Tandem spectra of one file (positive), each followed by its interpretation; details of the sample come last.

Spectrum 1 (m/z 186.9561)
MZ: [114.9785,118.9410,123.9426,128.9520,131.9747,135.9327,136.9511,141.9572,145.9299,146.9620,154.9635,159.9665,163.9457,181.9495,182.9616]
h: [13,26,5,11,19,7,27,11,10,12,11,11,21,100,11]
Likely inorganic or metal-containing ion. Estimated probability 0.65. It comes off at 10.9 min.

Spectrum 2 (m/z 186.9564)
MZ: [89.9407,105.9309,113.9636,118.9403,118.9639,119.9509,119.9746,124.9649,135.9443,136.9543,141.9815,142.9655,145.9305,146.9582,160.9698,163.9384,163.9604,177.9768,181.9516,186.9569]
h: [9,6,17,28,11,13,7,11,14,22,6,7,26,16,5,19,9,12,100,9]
Likely inorganic or metal-containing ion. This scan alone may not settle the call. Estimated probability 0.78. It comes off at 10.9 min.

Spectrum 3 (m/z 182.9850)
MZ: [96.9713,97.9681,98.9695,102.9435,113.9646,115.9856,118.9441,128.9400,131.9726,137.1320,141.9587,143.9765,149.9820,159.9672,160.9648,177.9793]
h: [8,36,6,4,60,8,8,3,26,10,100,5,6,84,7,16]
Likely inorganic or metal-containing ion. Estimated probability 0.80. It comes off at 10.9 min.

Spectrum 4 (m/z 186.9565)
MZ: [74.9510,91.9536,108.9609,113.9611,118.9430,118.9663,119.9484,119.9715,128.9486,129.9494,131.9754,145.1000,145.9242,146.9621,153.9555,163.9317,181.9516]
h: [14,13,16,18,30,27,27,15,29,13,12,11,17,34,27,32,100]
Likely inorganic or metal-containing ion. Estimated probability 0.65. It comes off at 10.9 min.

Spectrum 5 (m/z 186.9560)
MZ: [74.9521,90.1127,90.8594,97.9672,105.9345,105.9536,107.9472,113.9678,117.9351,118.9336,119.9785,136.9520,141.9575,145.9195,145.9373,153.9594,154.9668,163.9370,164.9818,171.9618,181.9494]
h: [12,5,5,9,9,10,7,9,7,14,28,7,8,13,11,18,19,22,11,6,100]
Likely inorganic or metal-containing ion. Estimated probability 0.65. It comes off at 10.9 min.

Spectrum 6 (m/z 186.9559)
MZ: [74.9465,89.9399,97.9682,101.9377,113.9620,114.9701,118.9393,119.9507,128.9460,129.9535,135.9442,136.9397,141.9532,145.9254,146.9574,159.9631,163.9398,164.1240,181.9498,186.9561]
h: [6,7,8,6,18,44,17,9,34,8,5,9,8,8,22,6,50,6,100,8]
Likely inorganic or metal-containing ion. Estimated probability 0.80. It comes off at 10.9 min.

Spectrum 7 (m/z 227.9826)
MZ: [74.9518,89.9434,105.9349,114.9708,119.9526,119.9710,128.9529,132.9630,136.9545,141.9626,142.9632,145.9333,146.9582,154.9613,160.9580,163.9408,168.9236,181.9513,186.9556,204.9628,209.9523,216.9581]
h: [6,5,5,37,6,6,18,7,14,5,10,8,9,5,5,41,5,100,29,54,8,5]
Likely inorganic or metal-containing ion. Estimated probability 0.80. It comes off at 11.0 min.

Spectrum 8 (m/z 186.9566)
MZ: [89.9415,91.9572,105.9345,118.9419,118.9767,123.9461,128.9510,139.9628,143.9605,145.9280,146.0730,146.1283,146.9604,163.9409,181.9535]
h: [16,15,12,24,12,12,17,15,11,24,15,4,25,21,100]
Likely inorganic or metal-containing ion. Estimated probability 0.65. It comes off at 11.0 min.

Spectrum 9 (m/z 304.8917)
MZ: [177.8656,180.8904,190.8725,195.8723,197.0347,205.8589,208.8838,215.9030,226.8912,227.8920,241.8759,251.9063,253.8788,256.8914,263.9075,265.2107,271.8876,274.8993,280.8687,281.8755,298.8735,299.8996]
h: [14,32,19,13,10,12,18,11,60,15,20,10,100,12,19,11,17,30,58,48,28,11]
Likely inorganic or metal-containing ion. Estimated probability 0.65. It comes off at 11.0 min.

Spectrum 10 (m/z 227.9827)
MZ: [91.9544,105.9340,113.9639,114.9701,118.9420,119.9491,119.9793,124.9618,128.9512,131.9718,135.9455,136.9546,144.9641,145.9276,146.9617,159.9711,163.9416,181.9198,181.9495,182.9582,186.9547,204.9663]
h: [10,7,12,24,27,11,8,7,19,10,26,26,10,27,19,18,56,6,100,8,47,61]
Likely inorganic or metal-containing ion. Estimated probability 0.80. It comes off at 11.0 min.

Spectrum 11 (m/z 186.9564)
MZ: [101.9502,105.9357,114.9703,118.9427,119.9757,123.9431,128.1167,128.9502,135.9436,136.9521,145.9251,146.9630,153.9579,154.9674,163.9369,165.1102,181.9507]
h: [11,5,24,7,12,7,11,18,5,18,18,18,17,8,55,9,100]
Likely inorganic or metal-containing ion. Estimated probability 0.80. It comes off at 11.0 min.

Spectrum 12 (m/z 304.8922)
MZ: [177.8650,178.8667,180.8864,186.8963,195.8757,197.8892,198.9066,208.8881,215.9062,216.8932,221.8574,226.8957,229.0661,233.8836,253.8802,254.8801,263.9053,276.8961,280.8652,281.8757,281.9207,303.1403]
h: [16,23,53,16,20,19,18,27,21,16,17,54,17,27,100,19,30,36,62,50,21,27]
Likely inorganic or metal-containing ion. Estimated probability 0.65. It comes off at 11.0 min.

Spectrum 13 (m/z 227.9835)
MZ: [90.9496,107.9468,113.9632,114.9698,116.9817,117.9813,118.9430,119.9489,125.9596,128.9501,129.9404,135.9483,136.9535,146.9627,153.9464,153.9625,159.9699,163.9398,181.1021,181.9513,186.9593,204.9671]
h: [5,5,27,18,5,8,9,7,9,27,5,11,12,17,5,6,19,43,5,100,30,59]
Likely inorganic or metal-containing ion. Estimated probability 0.80. It comes off at 11.0 min.

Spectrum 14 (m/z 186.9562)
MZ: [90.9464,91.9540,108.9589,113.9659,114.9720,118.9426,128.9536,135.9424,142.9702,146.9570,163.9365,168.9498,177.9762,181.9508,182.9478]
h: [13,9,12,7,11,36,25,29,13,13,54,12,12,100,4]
Likely inorganic or metal-containing ion. Estimated probability 0.65. It comes off at 11.1 min.

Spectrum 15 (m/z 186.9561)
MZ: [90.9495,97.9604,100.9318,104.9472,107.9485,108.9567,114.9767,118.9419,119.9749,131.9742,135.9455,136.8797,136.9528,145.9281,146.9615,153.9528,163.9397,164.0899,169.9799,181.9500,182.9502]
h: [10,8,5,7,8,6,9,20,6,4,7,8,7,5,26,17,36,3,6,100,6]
Likely inorganic or metal-containing ion. Estimated probability 0.80. It comes off at 11.1 min.

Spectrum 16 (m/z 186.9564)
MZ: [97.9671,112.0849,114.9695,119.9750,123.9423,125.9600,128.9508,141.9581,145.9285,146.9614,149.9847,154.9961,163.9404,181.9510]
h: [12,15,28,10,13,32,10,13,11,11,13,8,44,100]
Likely inorganic or metal-containing ion. Estimated probability 0.80. It comes off at 11.1 min.

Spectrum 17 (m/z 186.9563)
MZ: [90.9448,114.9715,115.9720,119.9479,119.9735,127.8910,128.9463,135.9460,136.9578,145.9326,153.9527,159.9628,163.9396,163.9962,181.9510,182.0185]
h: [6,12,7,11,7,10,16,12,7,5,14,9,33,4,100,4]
Likely inorganic or metal-containing ion. Estimated probability 0.65. It comes off at 11.2 min.

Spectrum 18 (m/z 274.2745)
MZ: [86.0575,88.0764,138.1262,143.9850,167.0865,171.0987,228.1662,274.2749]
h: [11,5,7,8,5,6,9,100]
Ion formula probably C16H36NO2+. It comes off at 11.5 min.

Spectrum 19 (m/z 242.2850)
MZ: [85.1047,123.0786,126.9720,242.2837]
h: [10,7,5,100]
Ion formula probably C16H36N+. It comes off at 11.8 min.

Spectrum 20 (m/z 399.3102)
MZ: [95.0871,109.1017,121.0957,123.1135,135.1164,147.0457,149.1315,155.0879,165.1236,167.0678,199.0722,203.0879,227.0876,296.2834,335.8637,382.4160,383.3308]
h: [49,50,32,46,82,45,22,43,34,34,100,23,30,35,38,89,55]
Low-mass fragments fit 149.1315 C11H17+, 135.1164 C10H15+, 109.1017 C8H13+. No confident formula. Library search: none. It comes off at 11.9 min.

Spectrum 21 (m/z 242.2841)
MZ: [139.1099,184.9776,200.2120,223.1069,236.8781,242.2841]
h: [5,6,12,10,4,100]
The ion is C16H36N+. It comes off at 12.3 min.

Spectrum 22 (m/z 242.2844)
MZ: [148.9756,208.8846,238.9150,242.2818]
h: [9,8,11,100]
The ion is C16H36N+. It comes off at 12.4 min.

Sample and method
Species: Homo sapiens
MS platform: maXis
Run details: extract: 90% ethanol-water; material: feces (swab extract)
Project: AMG Veg 500 09222016
Repository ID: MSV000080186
